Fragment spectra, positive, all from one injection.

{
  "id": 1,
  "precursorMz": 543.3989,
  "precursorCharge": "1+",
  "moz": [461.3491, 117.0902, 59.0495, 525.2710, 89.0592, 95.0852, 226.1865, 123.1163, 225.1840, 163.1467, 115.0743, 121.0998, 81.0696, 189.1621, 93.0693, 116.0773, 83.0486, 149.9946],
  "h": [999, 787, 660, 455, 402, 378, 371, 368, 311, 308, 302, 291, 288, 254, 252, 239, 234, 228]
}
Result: Low-mass fragments fit 123.1163 C9H15+, 117.0902 C6H13O2+, 95.0852 C7H11+, 89.0592 C4H9O2+, 81.0696 C6H9+. Commonly read as 89.0592 (polyethylene glycol unit), though other structures fit. It comes off at 7.8 min.

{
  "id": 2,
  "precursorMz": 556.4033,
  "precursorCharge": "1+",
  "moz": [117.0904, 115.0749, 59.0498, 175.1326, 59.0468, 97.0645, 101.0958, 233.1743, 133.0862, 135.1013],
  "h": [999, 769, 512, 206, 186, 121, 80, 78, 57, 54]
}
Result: Ion C27H58NO10+, likely [M+NH4]+ of C27H54O10; structure open. Likely class: Organooxygen compounds. Estimated probability 0.86. It comes off at 8.1 min.

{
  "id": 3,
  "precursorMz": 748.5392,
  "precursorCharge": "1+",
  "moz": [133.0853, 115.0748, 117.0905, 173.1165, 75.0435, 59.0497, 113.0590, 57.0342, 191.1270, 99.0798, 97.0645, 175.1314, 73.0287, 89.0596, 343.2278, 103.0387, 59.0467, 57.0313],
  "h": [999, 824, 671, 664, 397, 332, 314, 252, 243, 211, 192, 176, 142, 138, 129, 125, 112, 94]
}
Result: Ion C36H78NO14+, likely [M+NH4]+ of C36H74O14; structure open. Estimated probability 0.77. It comes off at 8.1 min.

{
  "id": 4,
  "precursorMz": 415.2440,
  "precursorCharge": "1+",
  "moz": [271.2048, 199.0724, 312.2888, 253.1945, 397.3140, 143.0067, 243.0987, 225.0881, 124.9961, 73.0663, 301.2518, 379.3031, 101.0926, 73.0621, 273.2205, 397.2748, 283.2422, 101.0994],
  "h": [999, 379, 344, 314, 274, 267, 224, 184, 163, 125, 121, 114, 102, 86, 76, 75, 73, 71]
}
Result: Composition C18H40O8P+; not identified further. A better scan would help confirm this. It comes off at 7.9 min.

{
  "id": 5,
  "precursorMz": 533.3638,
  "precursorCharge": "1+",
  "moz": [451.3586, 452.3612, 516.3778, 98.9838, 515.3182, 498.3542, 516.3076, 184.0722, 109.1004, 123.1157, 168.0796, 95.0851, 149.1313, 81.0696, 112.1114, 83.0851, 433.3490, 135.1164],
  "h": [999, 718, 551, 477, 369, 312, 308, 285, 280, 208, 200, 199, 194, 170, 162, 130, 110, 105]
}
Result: Ion formula probably C26H54NaO9+. This ion alone may not settle the call. It comes off at 8.0 min.

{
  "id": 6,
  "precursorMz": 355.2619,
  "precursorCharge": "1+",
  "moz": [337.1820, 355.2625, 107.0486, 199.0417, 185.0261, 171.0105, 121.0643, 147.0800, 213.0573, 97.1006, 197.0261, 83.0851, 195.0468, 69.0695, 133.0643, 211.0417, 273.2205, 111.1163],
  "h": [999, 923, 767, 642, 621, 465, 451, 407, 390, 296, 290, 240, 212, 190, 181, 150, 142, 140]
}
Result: Ion formula probably C24H35O2+. A better scan would help confirm this. It comes off at 7.7 min.

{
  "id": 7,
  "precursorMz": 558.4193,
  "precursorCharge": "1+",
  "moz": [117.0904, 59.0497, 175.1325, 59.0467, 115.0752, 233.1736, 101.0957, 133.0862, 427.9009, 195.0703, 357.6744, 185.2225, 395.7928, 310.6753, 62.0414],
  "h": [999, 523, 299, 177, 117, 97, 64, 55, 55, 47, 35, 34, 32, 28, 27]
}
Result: [M+NH4]+ of C27H56O10: PPG (9), CC(O)COC(C)COC(C)COC(C)COC(C)COC(C)COC(C)COC(C)COC(C)CO. Likely class: Organooxygen compounds. A better scan would help confirm this. Estimated probability 0.91. It comes off at 7.8 min.
Structure candidates for C27H56O10 [M+NH4]+, most likely first: 0.91 PPG (9), CC(O)COC(C)COC(C)COC(C)COC(C)COC(C)COC(C)COC(C)COC(C)CO | 0.09 none of these

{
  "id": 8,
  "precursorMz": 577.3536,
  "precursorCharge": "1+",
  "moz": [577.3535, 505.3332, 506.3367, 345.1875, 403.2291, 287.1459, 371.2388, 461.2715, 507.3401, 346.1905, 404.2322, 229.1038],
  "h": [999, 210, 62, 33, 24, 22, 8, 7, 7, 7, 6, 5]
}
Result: Ion C27H54NaO11+, likely [M+Na]+ of C27H54O11; structure open. Estimated probability 0.86. It comes off at 7.7 min.
Structure candidates for C27H54O11 [M+Na]+, most likely first: 0.29 CC(O)COC(C)COC(C)COC(C)COC(C)COC(C)COC(C)COC(C)COCCC(=O)O | 0.27 CCCCCCCCOCCOCCOCCOCCOCCOCCOCCOCCOCCC(=O)O | 0.44 none of these

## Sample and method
Source given for the study: environmental samples
MS platform: LTQ Orbitrap Elite
Sample: material: sea spray aerosol on filter
Dataset: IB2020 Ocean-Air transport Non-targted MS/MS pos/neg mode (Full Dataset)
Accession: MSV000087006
